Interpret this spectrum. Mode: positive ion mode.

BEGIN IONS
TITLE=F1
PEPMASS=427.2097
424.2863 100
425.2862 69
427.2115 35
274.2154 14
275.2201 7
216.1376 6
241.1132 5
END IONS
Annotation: Ion formula C23H32NaO6+; adduct and structure open. Another ion of the same compound would help confirm this. Much of the strong signal is not assigned to this ion. Retention 411 s.

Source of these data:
Source given for the study: food metagenome
Mass spectrometer: maXis
Sample metadata: method: C18 RP-UHPLC, positive mode, maXis Impact; extract: ethanol; material: Tea_leaf_presweetened_with_sugar
Study: GFOP - Food - Plate8 normalLQ
Keywords: Global FoodOmics, GFOP, food, beverage, liquid, metabolome
MassIVE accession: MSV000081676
